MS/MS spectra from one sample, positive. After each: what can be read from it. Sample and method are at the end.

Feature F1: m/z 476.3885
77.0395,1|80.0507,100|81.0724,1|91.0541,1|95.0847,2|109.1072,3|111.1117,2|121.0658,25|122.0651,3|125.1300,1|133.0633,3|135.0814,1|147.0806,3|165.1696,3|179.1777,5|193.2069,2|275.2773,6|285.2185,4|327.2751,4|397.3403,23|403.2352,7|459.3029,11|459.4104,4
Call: Best ion formula, uncertain: C31H51NNaO+. Another ion of the same compound would help confirm this. RT 10.2 min.
Assigned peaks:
  80.0507 = C5H6N+
  121.0658 = C8H9O+

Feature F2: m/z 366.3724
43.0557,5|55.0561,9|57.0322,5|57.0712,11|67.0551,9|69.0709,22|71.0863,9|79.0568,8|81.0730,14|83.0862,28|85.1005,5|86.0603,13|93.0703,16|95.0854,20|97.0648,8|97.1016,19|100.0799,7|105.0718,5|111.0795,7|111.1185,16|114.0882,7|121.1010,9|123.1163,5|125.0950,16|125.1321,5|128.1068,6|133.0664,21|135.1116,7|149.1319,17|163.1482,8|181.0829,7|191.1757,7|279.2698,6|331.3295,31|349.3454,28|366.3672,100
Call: Mass differences fit NH3 to 349.3454. Small ions: 125.1321 C9H17+, 111.1185 C8H15+, 97.1016 C7H13+, 93.0703 C7H9+, 86.0603 C4H8NO+, 85.1005 C6H13+, 83.0862 C6H11+, 71.0863 C5H11+, 69.0709 C5H9+, 67.0551 C5H7+, 57.0712 C4H9+, 57.0322 C3H5O+, 43.0557 C3H7+. No formula scored well. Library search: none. RT 10.2 min.

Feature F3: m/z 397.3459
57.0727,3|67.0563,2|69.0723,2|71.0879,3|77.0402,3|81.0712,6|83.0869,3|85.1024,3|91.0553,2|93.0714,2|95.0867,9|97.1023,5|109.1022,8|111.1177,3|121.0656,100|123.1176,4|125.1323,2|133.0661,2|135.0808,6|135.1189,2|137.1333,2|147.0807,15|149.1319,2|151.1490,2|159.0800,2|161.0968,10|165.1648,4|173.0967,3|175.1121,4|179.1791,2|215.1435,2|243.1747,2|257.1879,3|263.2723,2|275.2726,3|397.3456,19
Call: C28H45O+; most likely C28H44O as [M+H]+. No structure assigned. RT 10.2 min.
Assigned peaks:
  81.0712 = C6H9+
  95.0867 = C7H11+
  97.1023 = C7H13+
  109.1022 = C8H13+
  121.0656 = C8H9O+
  123.1176 = C9H15+
  135.0808 = C9H11O+
  147.0807 = C10H11O+
  161.0968 = C11H13O+
  165.1648 = C12H21+
  397.3456 = C28H45O+ precursor
Structure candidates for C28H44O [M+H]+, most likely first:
  CC(C)C(C)CCC(C)C1CCC2C3CCC4=CC(=O)C=CC4(C)C3CCC12C (in silico), p=10%
  CCC(CCC(C)C1CCC2C1CCC1C2CCC2=CC(=O)C=CC21C)C(C)C, p=6%
  not listed, p=84%

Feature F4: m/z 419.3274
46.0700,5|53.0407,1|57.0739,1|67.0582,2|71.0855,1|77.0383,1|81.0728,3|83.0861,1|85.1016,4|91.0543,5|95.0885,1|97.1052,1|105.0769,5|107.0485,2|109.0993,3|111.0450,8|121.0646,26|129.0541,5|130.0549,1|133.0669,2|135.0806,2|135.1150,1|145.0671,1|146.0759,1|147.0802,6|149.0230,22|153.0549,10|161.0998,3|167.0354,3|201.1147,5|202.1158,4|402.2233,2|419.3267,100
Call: Best ion formula, uncertain: C28H44NaO+. Another ion of the same compound would help confirm this. RT 10.2 min.

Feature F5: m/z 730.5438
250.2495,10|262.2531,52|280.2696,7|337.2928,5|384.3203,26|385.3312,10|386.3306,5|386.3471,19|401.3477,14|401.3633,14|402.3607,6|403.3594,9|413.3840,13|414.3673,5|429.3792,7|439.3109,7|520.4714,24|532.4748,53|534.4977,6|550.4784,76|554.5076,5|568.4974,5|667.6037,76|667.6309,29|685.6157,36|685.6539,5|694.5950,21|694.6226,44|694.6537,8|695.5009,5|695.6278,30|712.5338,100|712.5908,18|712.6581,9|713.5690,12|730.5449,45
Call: Probably HexCer 34:2;O4, C40H75NO10, as [M+H]+. RT 10.2 min.
Assigned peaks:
  262.2531 = C18H32N+
  337.2928 = C25H37+
  385.3312 = C23H45O4+
  386.3306 = C22H44NO4+
  401.3633 = C24H49O4+
  402.3607 = C23H48NO4+
  403.3594 = C27H47O2+
  439.3109 = C25H43O6+
  520.4714 = C33H62NO3+
  532.4748 = C34H62NO3+ (C6H14O7 lost)
  568.4974 = C34H66NO5+ (C6H10O5 lost)
  712.5338 = C40H74NO9+ (H2O lost)
  730.5449 = C40H76NO10+ precursor

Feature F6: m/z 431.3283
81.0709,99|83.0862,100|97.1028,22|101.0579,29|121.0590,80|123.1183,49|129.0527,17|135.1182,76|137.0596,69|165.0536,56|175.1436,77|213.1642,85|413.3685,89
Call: Small ions: 135.1182 C10H15+, 123.1183 C9H15+, 97.1028 C7H13+, 83.0862 C6H11+, 81.0709 C6H9+. No formula scored well. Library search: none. RT 10.2 min.

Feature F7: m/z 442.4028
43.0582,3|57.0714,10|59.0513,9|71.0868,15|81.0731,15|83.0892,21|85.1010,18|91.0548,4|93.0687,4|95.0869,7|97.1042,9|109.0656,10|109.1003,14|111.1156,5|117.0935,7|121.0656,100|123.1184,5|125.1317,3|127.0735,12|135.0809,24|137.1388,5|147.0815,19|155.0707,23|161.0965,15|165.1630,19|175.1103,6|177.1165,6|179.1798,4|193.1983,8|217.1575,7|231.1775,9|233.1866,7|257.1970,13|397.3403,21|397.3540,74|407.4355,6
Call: Best ion formula, uncertain: C30H52NO+. This scan alone may not settle the call. RT 10.2 min.
Assigned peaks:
  57.0714 = C4H9+
  71.0868 = C5H11+
  85.1010 = C6H13+
  91.0548 = C7H7+
  93.0687 = C7H9+
  95.0869 = C7H11+
  109.0656 = C7H9O+
  109.1003 = C8H13+
  111.1156 = C8H15+
  121.0656 = C8H9O+
  123.1184 = C9H15+
  135.0809 = C9H11O+
  147.0815 = C10H11O+
  161.0965 = C11H13O+
  165.1630 = C12H21+
  179.1798 = C13H23+
  217.1575 = C15H21O+
Structure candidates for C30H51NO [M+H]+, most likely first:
  C=C(C)C1CCC2(CN)CCC3(C)C(CCC4C5(C)CCC(O)C(C)(C)C5CCC43C)C12, p=7%
  CC1(C)CCC2(CN)CCC3(C)C(=CCC4C5(C)CCC(O)C(C)(C)C5CCC43C)C2C1, p=6%
  C=C(C)C1CCC2(CO)CCC3(C)C(CCC4C5(C)CCC(N)C(C)(C)C5CCC43C)C12, p=6%
  CC1(CO)CCC2(C)CCC3(C)C(=CCC4C5(C)CCCNC(C)(C)C5CCC43C)C2C1, p=4%
  not listed, p=77%

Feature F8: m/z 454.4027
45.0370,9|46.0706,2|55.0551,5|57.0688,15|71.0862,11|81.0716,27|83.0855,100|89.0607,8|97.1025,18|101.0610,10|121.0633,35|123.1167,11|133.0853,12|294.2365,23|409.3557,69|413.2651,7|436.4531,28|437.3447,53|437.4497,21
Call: Small ions: 97.1025 C7H13+, 89.0607 C4H9O2+, 83.0855 C6H11+, 81.0716 C6H9+, 71.0862 C5H11+, 57.0688 C4H9+, 55.0551 C4H7+. No formula scored well. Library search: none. RT 10.2 min.

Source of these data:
Source given for the study: unidentified soil organisms
Acquired on: TripleTOF 5600
Material: soil
Method: positive mode, TripleTOF 5600
Title: Nitrogen deposition soil samples
Accession: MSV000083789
